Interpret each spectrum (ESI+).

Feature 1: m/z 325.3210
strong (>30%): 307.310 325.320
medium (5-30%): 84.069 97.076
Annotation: Neutral losses: H2O to 307.310. Likely formula C20H40N2O ([M+H]+, ion C20H41N2O+). Eluted at 335 s.

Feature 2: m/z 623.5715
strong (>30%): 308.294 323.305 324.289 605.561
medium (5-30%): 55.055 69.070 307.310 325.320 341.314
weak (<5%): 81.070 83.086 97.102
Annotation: Neutral losses: H2O to 605.561. Likely formula C38H74N2O4 ([M+H]+, ion C38H75N2O4+). Eluted at 535 s.

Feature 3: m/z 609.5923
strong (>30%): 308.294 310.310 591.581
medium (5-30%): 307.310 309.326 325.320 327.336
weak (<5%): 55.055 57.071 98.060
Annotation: Neutral losses: H2O to 591.581. Ion formula C38H77N2O3+; adduct and structure open. Eluted at 629 s.

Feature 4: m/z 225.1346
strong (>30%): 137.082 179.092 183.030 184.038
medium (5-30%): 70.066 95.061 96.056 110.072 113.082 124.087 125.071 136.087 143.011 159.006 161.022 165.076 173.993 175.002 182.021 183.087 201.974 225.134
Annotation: Neutral losses: C3H6 to 183.087, C2H6O to 179.092. Tentative composition C10H17N4O2+. Another ion of the same compound would help confirm this. Eluted at 631 s.

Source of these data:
Instrument: Q Exactive Plus
Preparation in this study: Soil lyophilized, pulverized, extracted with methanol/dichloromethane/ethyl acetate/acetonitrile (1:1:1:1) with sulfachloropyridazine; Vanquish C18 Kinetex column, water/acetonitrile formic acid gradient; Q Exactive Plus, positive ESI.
Material: backyard soil
Extract: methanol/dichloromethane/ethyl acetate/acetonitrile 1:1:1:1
State: OK
Setting: city: Binger
Method: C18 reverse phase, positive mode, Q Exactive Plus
Study: Universtiy of Oklahoma USA soils 2019
